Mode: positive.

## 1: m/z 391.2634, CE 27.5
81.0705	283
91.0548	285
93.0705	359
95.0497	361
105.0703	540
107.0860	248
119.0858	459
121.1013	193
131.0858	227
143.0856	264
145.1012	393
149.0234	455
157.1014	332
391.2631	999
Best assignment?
Candidate ion formulas, none certain: C19H39N2O4S+, score 0.10. Low-mass fragments fit 157.1014 C12H13+, 145.1012 C11H13+, 143.0856 C11H11+, 131.0858 C10H11+, 121.1013 C9H13+, 119.0858 C9H11+, 107.0860 C8H11+, 105.0703 C8H9+, 95.0497 C6H7O+, 93.0705 C7H9+, 91.0548 C7H7+, 81.0705 C6H9+.

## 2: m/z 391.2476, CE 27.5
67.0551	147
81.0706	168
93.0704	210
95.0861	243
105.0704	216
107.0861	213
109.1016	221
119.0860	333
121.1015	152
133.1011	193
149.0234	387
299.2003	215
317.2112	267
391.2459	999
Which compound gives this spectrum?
Candidate ion formulas, none certain: C23H35O5+, score 0.82. The first would be C23H34O5 as [M+H]+. Under C23H35O5+: peaks explained: 317.2112 C20H29O3+, 299.2003 C20H27O2+, 149.0234 C8H5O3+, 133.1011 C10H13+, 121.1015 C9H13+, 119.0860 C9H11+, 109.1016 C8H13+, 107.0861 C8H11+, 105.0704 C8H9+, 95.0861 C7H11+, 93.0704 C7H9+, 81.0706 C6H9+, 67.0551 C5H7+.

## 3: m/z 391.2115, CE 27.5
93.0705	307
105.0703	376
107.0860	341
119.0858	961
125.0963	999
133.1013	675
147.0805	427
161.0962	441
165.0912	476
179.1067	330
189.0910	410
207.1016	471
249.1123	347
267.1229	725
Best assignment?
C22H31O6+; most likely C22H30O6 as [M+H]+. No structure assigned.
Fragment ions: 93.0705 = C7H9+; 105.0703 = C8H9+; 107.0860 = C8H11+; 119.0858 = C9H11+; 125.0963 = C8H13O+; 133.1013 = C10H13+; 147.0805 = C10H11O+; 161.0962 = C11H13O+; 165.0912 = C10H13O2+; 179.1067 = C11H15O2+; 189.0910 = C12H13O2+; 207.1016 = C12H15O3+ (loss of C10H16O3); 249.1123 = C14H17O4+ (loss of C8H14O2); 267.1229 = C14H19O5+ (loss of C8H12O)

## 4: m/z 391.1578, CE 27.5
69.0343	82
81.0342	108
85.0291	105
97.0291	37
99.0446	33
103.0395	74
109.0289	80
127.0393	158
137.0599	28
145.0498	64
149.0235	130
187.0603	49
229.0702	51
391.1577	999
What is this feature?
Low-mass fragments fit 145.0498 C6H9O4+, 127.0393 C6H7O3+, 109.0289 C6H5O2+, 103.0395 C4H7O3+, 99.0446 C5H7O2+, 97.0291 C5H5O2+, 85.0291 C4H5O2+, 81.0342 C5H5O+.

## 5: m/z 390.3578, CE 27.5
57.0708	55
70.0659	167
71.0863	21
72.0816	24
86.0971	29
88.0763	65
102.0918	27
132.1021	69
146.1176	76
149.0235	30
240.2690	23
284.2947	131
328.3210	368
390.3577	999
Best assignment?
[M+H]+ of C22H47NO4; probably CCCCCCCCCCCCCCN(CCOCCO)CCOCCO or a near isomer.
Fragment ions: 57.0708 = C4H9+; 70.0659 = C4H8N+; 71.0863 = C5H11+; 72.0816 = C4H10N+; 86.0971 = C5H12N+; 88.0763 = C4H10NO+; 102.0918 = C5H12NO+; 132.1021 = C6H14NO2+; 146.1176 = C7H16NO2+; 240.2690 = C16H34N+ (loss of C6H14O4); 284.2947 = C18H38NO+ (loss of C4H10O3); 328.3210 = C20H42NO2+ (loss of C2H6O2); 390.3577 = C22H48NO4+ precursor
Possible structures for C22H47NO4 [M+H]+ (probability): CCCCCCCCCCCCCCN(CCOCCO)CCOCCO (75%); something else (25%)

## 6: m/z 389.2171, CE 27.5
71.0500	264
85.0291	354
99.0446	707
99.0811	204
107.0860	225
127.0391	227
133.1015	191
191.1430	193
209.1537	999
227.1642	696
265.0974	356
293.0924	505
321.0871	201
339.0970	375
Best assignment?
C19H33O8+; most likely C19H32O8 as [M+H]+. No structure assigned.
Fragment ions: 71.0500 = C4H7O+; 85.0291 = C4H5O2+; 99.0446 = C5H7O2+; 99.0811 = C6H11O+; 107.0860 = C8H11+; 127.0391 = C6H7O3+; 133.1015 = C10H13+; 191.1430 = C13H19O+ (loss of C6H14O7); 209.1537 = C13H21O2+ (loss of C6H12O6); 227.1642 = C13H23O3+ (loss of C6H10O5)

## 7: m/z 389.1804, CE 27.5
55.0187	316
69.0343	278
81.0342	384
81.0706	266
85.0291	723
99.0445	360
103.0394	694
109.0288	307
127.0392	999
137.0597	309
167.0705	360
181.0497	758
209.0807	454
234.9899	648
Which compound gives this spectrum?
Low-mass fragments fit 127.0392 C6H7O3+, 109.0288 C6H5O2+, 103.0394 C4H7O3+, 99.0445 C5H7O2+, 85.0291 C4H5O2+, 81.0706 C6H9+, 81.0342 C5H5O+.

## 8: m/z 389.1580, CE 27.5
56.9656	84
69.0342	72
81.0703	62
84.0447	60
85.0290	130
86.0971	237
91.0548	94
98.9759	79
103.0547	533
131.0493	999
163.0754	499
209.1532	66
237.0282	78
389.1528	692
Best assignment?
Low-mass fragments fit 103.0547 C8H7+, 91.0548 C7H7+, 86.0971 C5H12N+, 85.0290 C4H5O2+, 84.0447 C4H6NO+, 81.0703 C6H9+, 69.0342 C4H5O+.

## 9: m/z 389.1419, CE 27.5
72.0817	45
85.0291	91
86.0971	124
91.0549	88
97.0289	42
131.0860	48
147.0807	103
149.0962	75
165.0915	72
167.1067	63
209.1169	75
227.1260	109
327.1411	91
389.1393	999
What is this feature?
Low-mass fragments fit 149.0962 C10H13O+, 131.0860 C10H11+, 97.0289 C5H5O2+, 91.0549 C7H7+, 86.0971 C5H12N+, 85.0291 C4H5O2+.

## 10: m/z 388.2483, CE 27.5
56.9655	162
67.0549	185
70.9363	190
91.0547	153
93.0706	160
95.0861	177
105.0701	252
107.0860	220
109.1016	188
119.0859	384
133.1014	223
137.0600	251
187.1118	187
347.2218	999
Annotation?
Tentative composition C23H34NO4+.
Fragment ions: 67.0549 = C5H7+; 91.0547 = C7H7+; 93.0706 = C7H9+; 95.0861 = C7H11+; 105.0701 = C8H9+; 107.0860 = C8H11+; 109.1016 = C8H13+; 119.0859 = C9H11+; 133.1014 = C10H13+; 137.0600 = C8H9O2+; 187.1118 = C13H15O+; 347.2218 = C21H31O4+ (loss of C2H3N)

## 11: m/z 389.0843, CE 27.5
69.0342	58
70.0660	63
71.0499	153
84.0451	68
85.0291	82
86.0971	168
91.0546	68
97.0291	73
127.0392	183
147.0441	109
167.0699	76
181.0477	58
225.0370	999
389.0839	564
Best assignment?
Low-mass fragments fit 127.0392 C6H7O3+, 97.0291 C5H5O2+, 91.0546 C7H7+, 86.0971 C5H12N+, 85.0291 C4H5O2+, 84.0451 C4H6NO+, 71.0499 C4H7O+, 69.0342 C4H5O+.

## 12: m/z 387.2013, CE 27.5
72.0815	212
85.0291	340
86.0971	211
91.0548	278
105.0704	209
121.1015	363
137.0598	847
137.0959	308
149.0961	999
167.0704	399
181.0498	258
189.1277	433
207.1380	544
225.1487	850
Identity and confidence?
Mass differences fit C6H10O5 to 225.1487, C6H12O6 to 207.1380. Low-mass fragments fit 149.0961 C10H13O+, 121.1015 C9H13+, 105.0704 C8H9+, 91.0548 C7H7+, 86.0971 C5H12N+, 85.0291 C4H5O2+, 72.0815 C4H10N+.

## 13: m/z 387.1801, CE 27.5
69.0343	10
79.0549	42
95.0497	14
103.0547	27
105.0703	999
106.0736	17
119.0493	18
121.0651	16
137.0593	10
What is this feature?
Tentative composition C22H27O6+.
Fragment ions: 79.0549 = C6H7+; 105.0703 = C8H9+

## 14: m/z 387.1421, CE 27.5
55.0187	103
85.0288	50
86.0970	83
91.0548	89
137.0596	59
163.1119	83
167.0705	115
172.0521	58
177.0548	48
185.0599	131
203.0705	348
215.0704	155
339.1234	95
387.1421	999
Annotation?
Low-mass fragments fit 163.1119 C11H15O+, 91.0548 C7H7+, 86.0970 C5H12N+, 85.0288 C4H5O2+.

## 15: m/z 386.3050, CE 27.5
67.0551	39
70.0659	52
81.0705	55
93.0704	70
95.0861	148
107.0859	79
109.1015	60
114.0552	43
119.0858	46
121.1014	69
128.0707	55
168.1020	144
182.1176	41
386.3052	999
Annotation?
Tentative composition C25H40NO2+.
Fragment ions: 67.0551 = C5H7+; 70.0659 = C4H8N+; 81.0705 = C6H9+; 93.0704 = C7H9+; 95.0861 = C7H11+; 107.0859 = C8H11+; 109.1015 = C8H13+; 114.0552 = C5H8NO2+; 119.0858 = C9H11+; 121.1014 = C9H13+; 128.0707 = C6H10NO2+; 168.1020 = C9H14NO2+; 182.1176 = C10H16NO2+; 386.3052 = C25H40NO2+ precursor

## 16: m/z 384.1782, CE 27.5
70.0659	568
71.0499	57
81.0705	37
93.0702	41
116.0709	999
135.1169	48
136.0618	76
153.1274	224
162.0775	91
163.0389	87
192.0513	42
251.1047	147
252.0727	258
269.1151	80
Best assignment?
Low-mass fragments fit 162.0775 C7H8N5+, 153.1274 C10H17O+, 136.0618 C5H6N5+, 116.0709 C5H10NO2+, 71.0499 C4H7O+, 70.0659 C4H8N+.

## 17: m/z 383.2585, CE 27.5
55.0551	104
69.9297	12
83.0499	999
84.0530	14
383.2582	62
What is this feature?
Tentative composition C25H35O3+.
Fragment ions: 55.0551 = C4H7+; 83.0499 = C5H7O+; 383.2582 = C25H35O3+ precursor
Possible structures for C25H34O3 [M+H]+ (probability): CC(C=CC1CC1(C)c1cc(CC(C)(C)C)c2c(c1)C(C)(C)CO2)=CC(=O)O (8%); CC(=O)C=CCC1(C(=O)CCCc2ccccc2C)CCCC(C(C)=O)CC1 (3%); something else (89%)

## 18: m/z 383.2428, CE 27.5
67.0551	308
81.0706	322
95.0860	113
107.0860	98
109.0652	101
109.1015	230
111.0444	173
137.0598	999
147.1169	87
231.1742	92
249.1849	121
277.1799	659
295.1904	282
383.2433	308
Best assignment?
C21H35O6+; most likely C21H34O6 as [M+H]+. No structure assigned.
Fragment ions: 67.0551 = C5H7+; 81.0706 = C6H9+; 95.0860 = C7H11+; 107.0860 = C8H11+; 109.0652 = C7H9O+; 109.1015 = C8H13+; 111.0444 = C6H7O2+; 137.0598 = C8H9O2+; 147.1169 = C11H15+; 231.1742 = C16H23O+ (loss of C5H12O5); 249.1849 = C16H25O2+ (loss of C5H10O4); 277.1799 = C17H25O3+ (loss of C4H10O3); 295.1904 = C17H27O4+ (loss of C4H8O2); 383.2433 = C21H35O6+ precursor

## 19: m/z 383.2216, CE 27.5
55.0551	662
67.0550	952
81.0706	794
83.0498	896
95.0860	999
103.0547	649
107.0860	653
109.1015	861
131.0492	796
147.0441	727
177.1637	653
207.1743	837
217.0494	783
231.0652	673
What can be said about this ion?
Low-mass fragments fit 109.1015 C8H13+, 107.0860 C8H11+, 103.0547 C8H7+, 95.0860 C7H11+, 83.0498 C5H7O+, 81.0706 C6H9+.

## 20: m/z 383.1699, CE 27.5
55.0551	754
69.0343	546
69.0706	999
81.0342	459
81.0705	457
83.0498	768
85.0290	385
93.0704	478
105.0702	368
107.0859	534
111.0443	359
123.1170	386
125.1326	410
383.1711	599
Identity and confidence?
C19H27O8+; most likely C19H26O8 as [M+H]+. No structure assigned.
Fragment ions: 55.0551 = C4H7+; 69.0343 = C4H5O+; 69.0706 = C5H9+; 81.0342 = C5H5O+; 81.0705 = C6H9+; 83.0498 = C5H7O+; 85.0290 = C4H5O2+; 93.0704 = C7H9+; 105.0702 = C8H9+; 107.0859 = C8H11+; 111.0443 = C6H7O2+; 123.1170 = C9H15+; 125.1326 = C9H17+; 383.1711 = C19H27O8+ precursor

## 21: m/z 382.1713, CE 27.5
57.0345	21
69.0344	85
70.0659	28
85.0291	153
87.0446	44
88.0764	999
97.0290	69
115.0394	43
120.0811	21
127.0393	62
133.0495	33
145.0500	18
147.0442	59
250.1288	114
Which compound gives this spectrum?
Tentative composition C15H28NO10+.
Fragment ions: 69.0344 = C4H5O+; 85.0291 = C4H5O2+; 87.0446 = C4H7O2+; 88.0764 = C4H10NO+; 97.0290 = C5H5O2+; 115.0394 = C5H7O3+; 127.0393 = C6H7O3+; 147.0442 = C9H7O2+; 250.1288 = C10H20NO6+ (loss of C5H8O4)

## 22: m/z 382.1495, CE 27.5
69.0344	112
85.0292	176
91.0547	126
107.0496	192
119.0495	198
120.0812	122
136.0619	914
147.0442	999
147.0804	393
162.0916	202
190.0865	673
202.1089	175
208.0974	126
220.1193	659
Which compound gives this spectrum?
Tentative composition C18H24NO8+.
Fragment ions: 69.0344 = C4H5O+; 85.0292 = C4H5O2+; 91.0547 = C7H7+; 107.0496 = C7H7O+; 119.0495 = C8H7O+; 120.0812 = C8H10N+; 147.0442 = C9H7O2+; 147.0804 = C10H11O+; 162.0916 = C10H12NO+; 190.0865 = C11H12NO2+ (loss of C7H12O6); 202.1089 = C9H16NO4+ (loss of C9H8O4); 208.0974 = C11H14NO3+ (loss of C7H10O5); 220.1193 = C9H18NO5+ (loss of C9H6O3)

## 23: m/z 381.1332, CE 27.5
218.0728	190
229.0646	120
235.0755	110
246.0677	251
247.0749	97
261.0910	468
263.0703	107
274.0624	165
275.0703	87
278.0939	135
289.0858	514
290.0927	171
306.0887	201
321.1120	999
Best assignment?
C22H21O6+; most likely C22H20O6 as [M+H]+. No structure assigned.
Fragment ions: 218.0728 = C16H10O+•; 229.0646 = C17H9O+ (loss of C5H12O5); 235.0755 = C16H11O2+ (loss of C6H10O4); 246.0677 = C17H10O2+•; 261.0910 = C18H13O2+ (loss of C4H8O4); 263.0703 = C17H11O3+ (loss of C5H10O3); 274.0624 = C18H10O3+•; 275.0703 = C18H11O3+ (loss of C4H10O3); 278.0939 = C18H14O3+•; 289.0858 = C19H13O3+ (loss of C3H8O3); 306.0887 = C19H14O4+•; 321.1120 = C20H17O4+ (loss of C2H4O2)

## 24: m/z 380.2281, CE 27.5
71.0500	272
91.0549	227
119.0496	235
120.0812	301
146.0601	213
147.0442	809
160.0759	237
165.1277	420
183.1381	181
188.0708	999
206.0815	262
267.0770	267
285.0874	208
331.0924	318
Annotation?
Low-mass fragments fit 165.1277 C11H17O+, 120.0812 C8H10N+, 91.0549 C7H7+.

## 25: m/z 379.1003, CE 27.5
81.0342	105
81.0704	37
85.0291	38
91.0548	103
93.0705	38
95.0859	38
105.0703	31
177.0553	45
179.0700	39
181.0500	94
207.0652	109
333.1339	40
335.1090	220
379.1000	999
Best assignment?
Candidate ion formulas, none certain: C19H17F2O6+, score 0.13. Low-mass fragments fit 105.0703 C8H9+, 95.0859 C7H11+, 93.0705 C7H9+, 91.0548 C7H7+, 85.0291 C4H5O2+, 81.0704 C6H9+, 81.0342 C5H5O+.

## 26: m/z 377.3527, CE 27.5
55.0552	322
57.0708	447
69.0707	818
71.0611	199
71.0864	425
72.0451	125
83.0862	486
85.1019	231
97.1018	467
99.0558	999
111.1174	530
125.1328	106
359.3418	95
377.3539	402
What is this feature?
Tentative composition C24H45N2O+.
Fragment ions: 55.0552 = C4H7+; 57.0708 = C4H9+; 69.0707 = C5H9+; 71.0611 = C3H7N2+; 71.0864 = C5H11+; 72.0451 = C3H6NO+; 83.0862 = C6H11+; 85.1019 = C6H13+; 97.1018 = C7H13+; 99.0558 = C4H7N2O+; 111.1174 = C8H15+; 125.1328 = C9H17+; 359.3418 = C24H43N2+ (loss of H2O); 377.3539 = C24H45N2O+ precursor

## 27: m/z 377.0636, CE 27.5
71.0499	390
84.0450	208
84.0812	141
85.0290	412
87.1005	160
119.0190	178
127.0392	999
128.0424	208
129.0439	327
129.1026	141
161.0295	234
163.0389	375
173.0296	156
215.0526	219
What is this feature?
Low-mass fragments fit 129.1026 C6H13N2O+, 127.0392 C6H7O3+, 85.0290 C4H5O2+, 84.0812 C5H10N+, 84.0450 C4H6NO+, 71.0499 C4H7O+.

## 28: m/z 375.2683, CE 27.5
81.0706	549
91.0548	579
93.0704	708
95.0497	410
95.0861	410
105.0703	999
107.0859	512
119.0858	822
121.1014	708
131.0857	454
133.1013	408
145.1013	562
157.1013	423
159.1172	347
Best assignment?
Tentative composition C27H35O+.
Fragment ions: 81.0706 = C6H9+; 91.0548 = C7H7+; 93.0704 = C7H9+; 95.0497 = C6H7O+; 95.0861 = C7H11+; 105.0703 = C8H9+; 107.0859 = C8H11+; 119.0858 = C9H11+; 121.1014 = C9H13+; 131.0857 = C10H11+; 133.1013 = C10H13+; 145.1013 = C11H13+; 157.1013 = C12H13+; 159.1172 = C12H15+
Possible structures (probability): 3-hydroxy-10'-apo-alpha-carotenal, CC(C=CC=O)=CC=CC=C(C)C=CC=C(C)C=CC1C(C)=CC(O)CC1(C)C as [M+H-H2O]+ (13%); CC(C=CC=O)=CC=CC=C(C)C=CC=C(C)C=CC1C(C)=CC=CC1(C)C as [M+H]+ (in silico) (9%); something else (78%)

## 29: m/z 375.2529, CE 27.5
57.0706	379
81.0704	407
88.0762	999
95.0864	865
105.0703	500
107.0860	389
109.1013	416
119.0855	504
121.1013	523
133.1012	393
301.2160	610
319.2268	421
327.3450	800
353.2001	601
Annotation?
Low-mass fragments fit 133.1012 C10H13+, 121.1013 C9H13+, 119.0855 C9H11+, 109.1013 C8H13+, 107.0860 C8H11+, 105.0703 C8H9+, 88.0762 C4H10NO+, 81.0704 C6H9+, 57.0706 C4H9+.

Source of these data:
Study organism: Solidago canadensis
Instrument: Q Exactive
Dataset: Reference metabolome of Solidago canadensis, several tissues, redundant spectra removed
